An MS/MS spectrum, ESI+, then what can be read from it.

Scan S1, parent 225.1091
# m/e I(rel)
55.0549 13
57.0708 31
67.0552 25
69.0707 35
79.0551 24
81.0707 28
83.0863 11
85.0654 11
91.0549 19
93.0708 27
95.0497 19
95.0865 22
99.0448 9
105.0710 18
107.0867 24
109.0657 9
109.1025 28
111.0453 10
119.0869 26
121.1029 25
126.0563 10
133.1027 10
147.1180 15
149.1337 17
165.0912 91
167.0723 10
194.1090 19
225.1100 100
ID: Tentatively COC(=O)CCCCCCCC(=O)O (C10H18O4, [M+Na]+). This ion alone may not settle the call. Elutes at 3.7 min.
Peak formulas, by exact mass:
- m/z 225.1100 precursor
- m/z 165.0912 C10H13O2+
- m/z 119.0869 C9H11+
- m/z 111.0453 C6H7O2+
- m/z 109.1025 C8H13+
- m/z 109.0657 C7H9O+
- m/z 107.0867 C8H11+
- m/z 105.0710 C8H9+
- m/z 99.0448 C5H7O2+
- m/z 95.0865 C7H11+
- m/z 95.0497 C6H7O+
- m/z 93.0708 C7H9+
- m/z 91.0549 C7H7+
- m/z 85.0654 C5H9O+
- m/z 83.0863 C6H11+
- m/z 81.0707 C6H9+
- m/z 79.0551 C6H7+
- m/z 69.0707 C5H9+
- m/z 67.0552 C5H7+
- m/z 57.0708 C4H9+
- m/z 55.0549 C4H7+

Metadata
Source: Mus musculus
Acquired on: Q-Exactive
Preparation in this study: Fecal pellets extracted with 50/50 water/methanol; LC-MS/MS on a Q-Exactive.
Sample: extract: 50/50 water/methanol; medium: high-fat diet; time: collection 1; dose: 4 weeks; latitude and longitude as deposited: 32.84 N, 117.26 W; material: feces; cage: 11; genotype: LDLR knockout; treatment: room air control; setting: On counter
Title: Mouse Fecal Metabolites
Repository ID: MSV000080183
